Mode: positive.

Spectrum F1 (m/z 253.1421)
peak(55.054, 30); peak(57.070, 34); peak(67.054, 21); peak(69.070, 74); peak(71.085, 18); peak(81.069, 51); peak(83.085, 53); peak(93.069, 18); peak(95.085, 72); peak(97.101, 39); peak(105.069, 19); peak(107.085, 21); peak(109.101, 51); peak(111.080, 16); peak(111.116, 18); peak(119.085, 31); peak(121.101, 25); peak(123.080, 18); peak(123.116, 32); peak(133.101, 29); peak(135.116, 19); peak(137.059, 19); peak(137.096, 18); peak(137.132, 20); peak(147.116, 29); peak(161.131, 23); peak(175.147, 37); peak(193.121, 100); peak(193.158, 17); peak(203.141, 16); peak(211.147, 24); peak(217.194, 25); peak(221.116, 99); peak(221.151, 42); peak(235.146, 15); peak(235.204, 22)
The ion is C14H21O4+. This scan alone may not settle the call. Eluted at 610 s.
Peaks: 55.054 C4H7+ loss of C10H14O4 | 57.070 C4H9+ loss of C10H12O4 | 67.054 C5H7+ loss of C9H14O4 | 69.070 C5H9+ loss of C9H12O4 | 71.085 C5H11+ loss of C9H10O4 | 81.069 C6H9+ loss of C8H12O4 | 83.085 C6H11+ loss of C8H10O4 | 93.069 C7H9+ loss of C7H12O4 | 95.085 C7H11+ loss of C7H10O4 | 97.101 C7H13+ loss of C7H8O4 | 105.069 C8H9+ loss of C6H12O4 | 107.085 C8H11+ loss of C6H10O4 | 109.101 C8H13+ loss of C6H8O4 | 111.080 C7H11O+ loss of C7H10O3 | 111.116 C8H15+ loss of C6H6O4 | 119.085 C9H11+ loss of C5H10O4 | 121.101 C9H13+ loss of C5H8O4 | 123.080 C8H11O+ loss of C6H10O3 | 123.116 C9H15+ loss of C5H6O4 | 133.101 C10H13+ loss of C4H8O4 | 135.116 C10H15+ loss of C4H6O4 | 137.059 C8H9O2+ loss of C6H12O2 | 137.096 C9H13O+ loss of C5H8O3 | 137.132 C10H17+ loss of C4H4O4 | 147.116 C11H15+ loss of C3H6O4 | 161.131 C12H17+ loss of C2H4O4 | 175.147 C13H19+ loss of CH2O4 | 193.121 C12H17O2+ loss of C2H4O2 | 221.116 C13H17O3+ loss of CH4O

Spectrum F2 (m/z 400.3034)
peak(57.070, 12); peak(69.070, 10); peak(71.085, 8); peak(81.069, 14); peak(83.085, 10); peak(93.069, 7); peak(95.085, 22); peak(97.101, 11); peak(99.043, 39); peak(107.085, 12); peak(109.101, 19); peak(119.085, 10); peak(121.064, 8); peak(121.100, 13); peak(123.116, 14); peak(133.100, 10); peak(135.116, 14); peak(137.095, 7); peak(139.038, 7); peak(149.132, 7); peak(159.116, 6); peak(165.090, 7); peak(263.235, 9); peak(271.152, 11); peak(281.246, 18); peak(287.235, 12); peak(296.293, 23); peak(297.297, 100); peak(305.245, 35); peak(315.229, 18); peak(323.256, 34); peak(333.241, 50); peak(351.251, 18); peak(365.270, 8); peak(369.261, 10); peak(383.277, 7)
The ion is C22H42NO5+. Eluted at 610 s.
Peaks: 57.070 C4H9+ | 69.070 C5H9+ | 71.085 C5H11+ | 81.069 C6H9+ | 83.085 C6H11+ | 93.069 C7H9+ | 95.085 C7H11+ | 97.101 C7H13+ | 99.043 C5H7O2+ | 107.085 C8H11+ | 109.101 C8H13+ | 119.085 C9H11+ | 121.064 C8H9O+ | 121.100 C9H13+ | 123.116 C9H15+ | 133.100 C10H13+ | 135.116 C10H15+ | 137.095 C9H13O+ | 139.038 C7H7O3+ | 149.132 C11H17+ | 159.116 C12H15+ | 165.090 C10H13O2+ | 263.235 C18H31O+ loss of C4H11NO4 | 271.152 C14H23O5+ loss of C8H19N | 281.246 C18H33O2+ loss of C4H9NO3 | 287.235 C20H31O+ loss of C2H11NO4 | 296.293 C19H38NO+ loss of C3H4O4 | 305.245 C20H33O2+ loss of C2H9NO3 | 315.229 C21H31O2+ loss of CH11NO3 | 323.256 C20H35O3+ loss of C2H7NO2 | 333.241 C21H33O3+ loss of CH9NO2 | 351.251 C21H35O4+ loss of CH7NO | 369.261 C21H37O5+ loss of CH5N | 383.277 C22H39O5+ loss of NH3

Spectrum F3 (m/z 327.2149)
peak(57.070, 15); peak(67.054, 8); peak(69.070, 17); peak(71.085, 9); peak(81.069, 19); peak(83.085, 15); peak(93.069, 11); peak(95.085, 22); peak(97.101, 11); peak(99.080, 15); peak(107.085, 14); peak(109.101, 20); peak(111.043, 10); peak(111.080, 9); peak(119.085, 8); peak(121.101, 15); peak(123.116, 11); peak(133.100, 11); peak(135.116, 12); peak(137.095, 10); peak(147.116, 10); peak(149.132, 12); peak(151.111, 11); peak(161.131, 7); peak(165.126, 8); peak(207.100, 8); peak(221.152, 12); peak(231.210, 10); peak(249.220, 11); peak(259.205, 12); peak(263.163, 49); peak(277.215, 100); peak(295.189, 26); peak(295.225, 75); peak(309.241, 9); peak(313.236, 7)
The ion is C18H31O5+. Eluted at 614 s.
Peaks: 57.070 C4H9+ | 67.054 C5H7+ | 69.070 C5H9+ | 71.085 C5H11+ | 81.069 C6H9+ | 83.085 C6H11+ | 93.069 C7H9+ | 95.085 C7H11+ | 97.101 C7H13+ | 99.080 C6H11O+ | 107.085 C8H11+ | 109.101 C8H13+ | 111.043 C6H7O2+ | 111.080 C7H11O+ | 119.085 C9H11+ | 121.101 C9H13+ | 123.116 C9H15+ | 133.100 C10H13+ loss of C8H18O5 | 135.116 C10H15+ loss of C8H16O5 | 137.095 C9H13O+ loss of C9H18O4 | 147.116 C11H15+ loss of C7H16O5 | 149.132 C11H17+ loss of C7H14O5 | 151.111 C10H15O+ loss of C8H16O4 | 161.131 C12H17+ loss of C6H14O5 | 165.126 C11H17O+ loss of C7H14O4 | 221.152 C14H21O2+ loss of C4H10O3 | 231.210 C17H27+ loss of CH4O5 | 249.220 C17H29O+ loss of CH2O4 | 263.163 C16H23O3+ loss of C2H8O2 | 295.189 C17H27O4+ loss of CH4O

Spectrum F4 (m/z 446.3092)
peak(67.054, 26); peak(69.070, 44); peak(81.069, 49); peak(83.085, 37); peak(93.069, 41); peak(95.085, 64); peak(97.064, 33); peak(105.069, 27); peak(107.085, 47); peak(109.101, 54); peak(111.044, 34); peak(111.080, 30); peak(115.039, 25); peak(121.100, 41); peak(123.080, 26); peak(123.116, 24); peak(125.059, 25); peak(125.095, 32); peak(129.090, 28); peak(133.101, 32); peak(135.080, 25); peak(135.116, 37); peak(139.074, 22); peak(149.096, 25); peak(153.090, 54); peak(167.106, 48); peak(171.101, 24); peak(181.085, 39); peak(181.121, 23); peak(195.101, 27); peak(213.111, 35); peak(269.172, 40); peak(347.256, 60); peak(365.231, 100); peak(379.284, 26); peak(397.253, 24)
Ion C23H44NO7+, likely [M+NH4]+ of C23H40O7; structure open. Eluted at 615 s.
Peaks: 67.054 C5H7+ | 69.070 C5H9+ | 81.069 C6H9+ | 83.085 C6H11+ | 93.069 C7H9+ | 95.085 C7H11+ | 97.064 C6H9O+ | 105.069 C8H9+ | 107.085 C8H11+ | 109.101 C8H13+ | 111.044 C6H7O2+ | 111.080 C7H11O+ | 115.039 C5H7O3+ | 121.100 C9H13+ | 123.080 C8H11O+ | 123.116 C9H15+ | 125.059 C7H9O2+ | 125.095 C8H13O+ | 129.090 C7H13O2+ | 133.101 C10H13+ | 135.080 C9H11O+ | 135.116 C10H15+ | 139.074 C8H11O2+ | 149.096 C10H13O+ | 153.090 C9H13O2+ | 167.106 C10H15O2+ | 171.101 C9H15O3+ | 181.085 C10H13O3+ | 181.121 C11H17O2+ | 195.101 C11H15O3+ | 213.111 C11H17O4+ | 347.256 C22H35O3+ loss of CH9NO4 | 365.231 C21H33O5+ loss of C2H11NO2

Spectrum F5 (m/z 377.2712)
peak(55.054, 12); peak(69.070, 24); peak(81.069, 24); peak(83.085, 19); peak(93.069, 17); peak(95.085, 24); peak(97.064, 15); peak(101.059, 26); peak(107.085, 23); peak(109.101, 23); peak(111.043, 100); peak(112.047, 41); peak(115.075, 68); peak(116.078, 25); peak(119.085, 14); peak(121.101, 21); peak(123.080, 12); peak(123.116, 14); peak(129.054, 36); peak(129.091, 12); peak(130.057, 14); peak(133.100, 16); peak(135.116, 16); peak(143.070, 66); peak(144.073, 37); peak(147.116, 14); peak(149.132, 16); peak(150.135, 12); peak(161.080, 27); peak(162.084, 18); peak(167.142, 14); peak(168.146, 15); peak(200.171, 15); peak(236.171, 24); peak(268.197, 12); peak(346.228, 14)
Ion C19H38NO6+, likely [M+NH4]+ of C19H34O6; structure open. What was isolated is the M+1 isotope of that ion. Eluted at 616 s.

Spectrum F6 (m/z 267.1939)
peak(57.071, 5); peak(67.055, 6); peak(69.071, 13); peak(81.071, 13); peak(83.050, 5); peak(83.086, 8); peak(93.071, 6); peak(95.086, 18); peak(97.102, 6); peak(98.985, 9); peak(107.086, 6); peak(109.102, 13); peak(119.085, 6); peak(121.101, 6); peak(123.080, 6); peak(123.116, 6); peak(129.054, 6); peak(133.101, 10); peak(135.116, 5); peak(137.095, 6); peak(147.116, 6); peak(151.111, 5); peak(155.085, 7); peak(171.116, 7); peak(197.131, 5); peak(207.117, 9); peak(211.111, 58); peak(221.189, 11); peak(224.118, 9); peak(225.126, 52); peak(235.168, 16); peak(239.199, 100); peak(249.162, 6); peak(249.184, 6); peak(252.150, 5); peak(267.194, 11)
The ion is C16H27O3+. This scan alone may not settle the call. Eluted at 616 s.

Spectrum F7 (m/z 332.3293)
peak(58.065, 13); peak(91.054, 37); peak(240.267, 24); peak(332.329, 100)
Likely Benzyl-dimethyl-tetradecylammonium, CCCCCCCCCCCCCC[N+](C)(C)Cc1ccccc1 or a close isomer (C23H42N, [M]+). Likely class: Benzene and substituted derivatives. Eluted at 617 s.
Peaks: 58.065 C3H8N+ | 91.054 C7H7+ | 240.267 C16H34N+ loss of C7H8 | 332.329 precursor
Ranked candidates for C23H42N [M]+: Benzyl-dimethyl-tetradecylammonium, CCCCCCCCCCCCCC[N+](C)(C)Cc1ccccc1 80% | something else 20%

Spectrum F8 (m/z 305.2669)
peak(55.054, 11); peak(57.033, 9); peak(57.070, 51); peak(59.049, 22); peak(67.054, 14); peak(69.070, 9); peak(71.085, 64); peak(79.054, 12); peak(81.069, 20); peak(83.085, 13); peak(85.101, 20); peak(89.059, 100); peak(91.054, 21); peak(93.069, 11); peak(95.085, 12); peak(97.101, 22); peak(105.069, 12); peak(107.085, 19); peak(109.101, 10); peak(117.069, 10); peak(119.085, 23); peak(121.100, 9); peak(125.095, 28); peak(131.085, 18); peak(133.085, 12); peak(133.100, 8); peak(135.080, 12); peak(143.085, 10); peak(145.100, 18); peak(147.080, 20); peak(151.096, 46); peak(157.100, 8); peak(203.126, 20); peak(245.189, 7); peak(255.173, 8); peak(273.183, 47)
Tentatively 2-[2-(2-undecoxyethoxy)ethoxy]ethanol, CCCCCCCCCCCOCCOCCOCCO or a related isomer (C17H36O4, [M+H]+). Likely class: Organooxygen compounds. Eluted at 618 s.
Peaks: 55.054 C4H7+ | 57.033 C3H5O+ | 57.070 C4H9+ | 59.049 C3H7O+ | 67.054 C5H7+ | 69.070 C5H9+ | 71.085 C5H11+ | 79.054 C6H7+ | 81.069 C6H9+ | 83.085 C6H11+ | 85.101 C6H13+ | 91.054 C7H7+ | 93.069 C7H9+ | 95.085 C7H11+ | 97.101 C7H13+ | 105.069 C8H9+ | 107.085 C8H11+ loss of C9H26O4 | 109.101 C8H13+ loss of C9H24O4 | 119.085 C9H11+ loss of C8H26O4 | 121.100 C9H13+ loss of C8H24O4 | 125.095 C8H13O+ loss of C9H24O3 | 133.100 C10H13+ loss of C7H24O4 | 151.096 C6H15O4+ loss of C11H22
Ranked candidates for C17H36O4 [M+H]+: 2-[2-(2-undecoxyethoxy)ethoxy]ethanol, CCCCCCCCCCCOCCOCCOCCO 57% | something else 43%

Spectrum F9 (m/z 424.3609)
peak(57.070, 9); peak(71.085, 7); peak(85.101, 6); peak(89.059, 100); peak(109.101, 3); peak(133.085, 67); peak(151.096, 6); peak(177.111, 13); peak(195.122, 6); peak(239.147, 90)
Likely Laureth-5, CCCCCCCCCCCCOCCOCCOCCOCCOCCO or a close isomer (C22H46O6, [M+NH4]+). Likely class: Organooxygen compounds. Eluted at 619 s.
Peaks: 57.070 C4H9+ | 71.085 C5H11+ | 85.101 C6H13+ | 151.096 C6H15O4+ | 195.122 C8H19O5+ | 239.147 C10H23O6+ loss of C12H27N
Ranked candidates for C22H46O6 [M+NH4]+: Laureth-5, CCCCCCCCCCCCOCCOCCOCCOCCOCCO 79% | something else 21%

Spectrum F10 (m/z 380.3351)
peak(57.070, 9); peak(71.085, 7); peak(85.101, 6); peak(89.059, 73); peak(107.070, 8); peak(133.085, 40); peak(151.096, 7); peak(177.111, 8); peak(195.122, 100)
Tentatively 3,6,9,12-Tetraoxatetracosan-1-ol, CCCCCCCCCCCCOCCOCCOCCOCCO or a related isomer (C20H42O5, [M+NH4]+). Likely class: Organooxygen compounds. Eluted at 620 s.
Peaks: 57.070 C4H9+ | 71.085 C5H11+ | 85.101 C6H13+ | 107.070 C4H11O3+ | 151.096 C6H15O4+ | 195.122 C8H19O5+ loss of C12H27N
Ranked candidates for C20H42O5 [M+NH4]+: 3,6,9,12-Tetraoxatetracosan-1-ol, CCCCCCCCCCCCOCCOCCOCCOCCO 69% | 2-[2-[2-(2-dodecan-2-yloxyethoxy)ethoxy]ethoxy]ethanol, CCCCCCCCCCC(C)OCCOCCOCCOCCO 9% | 2-[2-[2-(2-dodecan-3-yloxyethoxy)ethoxy]ethoxy]ethanol, CCCCCCCCCC(CC)OCCOCCOCCOCCO 6% | something else 16%

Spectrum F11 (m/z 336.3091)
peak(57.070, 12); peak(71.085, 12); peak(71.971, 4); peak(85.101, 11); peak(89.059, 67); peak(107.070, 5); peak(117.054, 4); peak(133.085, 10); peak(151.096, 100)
Tentatively Triethylene Glycol Monododecyl Ether, CCCCCCCCCCCCOCCOCCOCCO or a related isomer (C18H38O4, [M+NH4]+). Likely class: Organooxygen compounds. Eluted at 620 s.
Peaks: 57.070 C4H9+ | 71.085 C5H11+ | 85.101 C6H13+ | 107.070 C4H11O3+ | 117.054 C5H9O3+ | 151.096 C6H15O4+ loss of C12H27N
Ranked candidates for C18H38O4 [M+NH4]+: Triethylene Glycol Monododecyl Ether, CCCCCCCCCCCCOCCOCCOCCO 70% | 2-[2-[2-(10-methylundecoxy)ethoxy]ethoxy]ethanol, CC(C)CCCCCCCCCOCCOCCOCCO 6% | 2-[2-[2-(3-methylundecoxy)ethoxy]ethoxy]ethanol, CCCCCCCCC(C)CCOCCOCCOCCO 5% | 2-[2-[2-(9-methylundecoxy)ethoxy]ethoxy]ethanol, CCC(C)CCCCCCCCOCCOCCOCCO 4% | 2-[2-[2-(5-methylundecoxy)ethoxy]ethoxy]ethanol, CCCCCCC(C)CCCCOCCOCCOCCO 3% | something else 12%

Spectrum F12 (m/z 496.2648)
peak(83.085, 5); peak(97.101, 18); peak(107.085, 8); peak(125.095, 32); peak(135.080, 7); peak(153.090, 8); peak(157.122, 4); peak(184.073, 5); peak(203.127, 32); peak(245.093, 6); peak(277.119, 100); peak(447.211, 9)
Ion C23H43ClNO8+, likely [M+NH4]+ of C23H39ClO8; structure open. Likely class: Carboxylic acids and derivatives. Eluted at 620 s.
Peaks: 83.085 C6H11+ | 97.101 C7H13+ | 107.085 C8H11+ | 125.095 C8H13O+ | 135.080 C9H11O+ | 153.090 C9H13O2+ | 184.073 C6H15ClNO3+ | 203.127 C10H19O4+ | 245.093 C12H18ClO3+ | 277.119 C13H22ClO4+

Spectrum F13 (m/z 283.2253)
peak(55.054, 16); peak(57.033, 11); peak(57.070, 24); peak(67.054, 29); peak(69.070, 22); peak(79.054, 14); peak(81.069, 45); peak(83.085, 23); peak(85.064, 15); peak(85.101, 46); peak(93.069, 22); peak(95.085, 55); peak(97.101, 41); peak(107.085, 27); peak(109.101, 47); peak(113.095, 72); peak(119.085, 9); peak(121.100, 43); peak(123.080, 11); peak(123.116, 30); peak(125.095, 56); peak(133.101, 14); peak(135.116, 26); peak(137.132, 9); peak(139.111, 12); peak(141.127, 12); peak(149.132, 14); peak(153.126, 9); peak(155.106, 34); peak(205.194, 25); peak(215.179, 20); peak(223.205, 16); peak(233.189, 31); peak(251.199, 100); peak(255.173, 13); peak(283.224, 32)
Tentatively the lipid FA 16:2;O methyl ester (C17H30O3, [M+H]+). Eluted at 621 s.
Peaks: 55.054 C4H7+ | 57.033 C3H5O+ | 57.070 C4H9+ | 67.054 C5H7+ | 69.070 C5H9+ | 79.054 C6H7+ | 81.069 C6H9+ | 83.085 C6H11+ | 85.064 C5H9O+ loss of C12H22O2 | 85.101 C6H13+ loss of C11H18O3 | 93.069 C7H9+ loss of C10H22O3 | 95.085 C7H11+ loss of C10H20O3 | 97.101 C7H13+ loss of C10H18O3 | 107.085 C8H11+ loss of C9H20O3 | 109.101 C8H13+ loss of C9H18O3 | 113.095 C7H13O+ loss of C10H18O2 | 119.085 C9H11+ loss of C8H20O3 | 121.100 C9H13+ loss of C8H18O3 | 123.080 C8H11O+ loss of C9H20O2 | 123.116 C9H15+ loss of C8H16O3 | 125.095 C8H13O+ loss of C9H18O2 | 133.101 C10H13+ loss of C7H18O3 | 135.116 C10H15+ loss of C7H16O3 | 137.132 C10H17+ loss of C7H14O3 | 139.111 C9H15O+ loss of C8H16O2 | 141.127 C9H17O+ loss of C8H14O2 | 149.132 C11H17+ loss of C6H14O3 | 153.126 C10H17O+ loss of C7H14O2 | 155.106 C9H15O2+ loss of C8H16O | 205.194 C15H25+ loss of C2H6O3 | 215.179 C16H23+ loss of CH8O3 | 223.205 C15H27O+ loss of C2H4O2 | 233.189 C16H25O+ loss of CH6O2 | 251.199 C16H27O2+ loss of CH4O | 283.224 precursor

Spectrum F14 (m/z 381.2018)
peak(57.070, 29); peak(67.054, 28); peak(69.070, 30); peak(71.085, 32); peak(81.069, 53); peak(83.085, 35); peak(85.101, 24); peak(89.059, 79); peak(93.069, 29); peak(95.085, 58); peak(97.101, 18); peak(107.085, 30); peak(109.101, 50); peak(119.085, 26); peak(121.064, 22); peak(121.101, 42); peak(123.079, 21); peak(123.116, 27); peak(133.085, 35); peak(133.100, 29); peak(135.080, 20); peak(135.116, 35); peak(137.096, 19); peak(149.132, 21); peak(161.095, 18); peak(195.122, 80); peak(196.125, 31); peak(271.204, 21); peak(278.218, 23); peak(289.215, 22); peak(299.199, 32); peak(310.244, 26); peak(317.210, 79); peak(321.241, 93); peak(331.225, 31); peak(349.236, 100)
Ion C19H34KO5+, likely [M+K]+ of C19H34O5; structure open. This ion alone may not settle the call. Eluted at 622 s.
Peaks: 57.070 C4H9+ | 67.054 C5H7+ | 69.070 C5H9+ | 71.085 C5H11+ | 81.069 C6H9+ | 83.085 C6H11+ | 85.101 C6H13+ | 93.069 C7H9+ | 95.085 C7H11+ | 97.101 C7H13+ | 107.085 C8H11+ | 109.101 C8H13+ | 119.085 C9H11+ | 121.064 C8H9O+ | 121.101 C9H13+ | 123.079 C8H11O+ | 123.116 C9H15+ | 133.100 C10H13+ | 135.080 C9H11O+ | 135.116 C10H15+ | 137.096 C9H13O+ | 149.132 C11H17+ | 161.095 C11H13O+ | 195.122 C8H19O5+ loss of C11H15K | 271.204 C19H27O+ loss of H7KO4 | 289.215 C19H29O2+ loss of H5KO3

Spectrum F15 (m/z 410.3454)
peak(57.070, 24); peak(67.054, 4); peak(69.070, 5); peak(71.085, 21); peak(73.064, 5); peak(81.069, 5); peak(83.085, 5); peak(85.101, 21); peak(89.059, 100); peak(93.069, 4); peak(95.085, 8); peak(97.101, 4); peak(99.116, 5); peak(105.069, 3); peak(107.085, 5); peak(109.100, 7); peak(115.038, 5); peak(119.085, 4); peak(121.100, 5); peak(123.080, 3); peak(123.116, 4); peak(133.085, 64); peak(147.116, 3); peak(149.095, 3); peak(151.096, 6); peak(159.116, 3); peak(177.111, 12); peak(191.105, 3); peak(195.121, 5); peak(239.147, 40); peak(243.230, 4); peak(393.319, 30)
Tentatively 2-[2-[2-[2-(2-undecoxyethoxy)ethoxy]ethoxy]ethoxy]ethanol, CCCCCCCCCCCOCCOCCOCCOCCOCCO or a related isomer (C21H44O6, [M+NH4]+). Likely class: Organooxygen compounds. Eluted at 622 s.
Peaks: 57.070 C4H9+ | 67.054 C5H7+ | 69.070 C5H9+ | 71.085 C5H11+ | 73.064 C4H9O+ | 81.069 C6H9+ | 83.085 C6H11+ | 85.101 C6H13+ | 95.085 C7H11+ | 97.101 C7H13+ | 99.116 C7H15+ | 107.085 C8H11+ | 109.100 C8H13+ | 115.038 C5H7O3+ | 119.085 C9H11+ | 121.100 C9H13+ | 151.096 C6H15O4+ | 195.121 C8H19O5+ | 239.147 C10H23O6+ loss of C11H25N | 393.319 C21H45O6+ loss of NH3
Ranked candidates for C21H44O6 [M+NH4]+: 2-[2-[2-[2-(2-undecoxyethoxy)ethoxy]ethoxy]ethoxy]ethanol, CCCCCCCCCCCOCCOCCOCCOCCOCCO 63% | CC(C)CCCCCCCCOCCOCCOCCOCCOCCO 5% | something else 32%

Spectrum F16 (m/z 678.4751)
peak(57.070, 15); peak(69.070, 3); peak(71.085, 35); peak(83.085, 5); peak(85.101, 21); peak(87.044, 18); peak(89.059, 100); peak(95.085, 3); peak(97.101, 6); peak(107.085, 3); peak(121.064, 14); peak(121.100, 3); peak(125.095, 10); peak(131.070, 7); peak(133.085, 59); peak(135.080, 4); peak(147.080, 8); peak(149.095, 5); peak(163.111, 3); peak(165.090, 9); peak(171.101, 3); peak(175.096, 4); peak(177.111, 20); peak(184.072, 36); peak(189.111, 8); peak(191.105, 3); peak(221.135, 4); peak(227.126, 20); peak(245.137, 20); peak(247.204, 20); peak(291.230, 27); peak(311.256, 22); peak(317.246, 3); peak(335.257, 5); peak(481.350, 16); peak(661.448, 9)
By mass alone: 165.090 C10H13O2+, 149.095 C10H13O+, 133.085 C6H13O3+, 131.070 C6H11O3+, 125.095 C8H13O+, 121.064 C8H9O+, 97.101 C7H13+, 89.059 C4H9O2+, 87.044 C4H7O2+, 85.101 C6H13+, 71.085 C5H11+, 57.070 C4H9+. Eluted at 623 s.

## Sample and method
Source given for the study: environmental samples
Sample metadata: extract: PPL solid-phase extraction; method: laboratory 30; material: algae extract 5% in marine DOM
Data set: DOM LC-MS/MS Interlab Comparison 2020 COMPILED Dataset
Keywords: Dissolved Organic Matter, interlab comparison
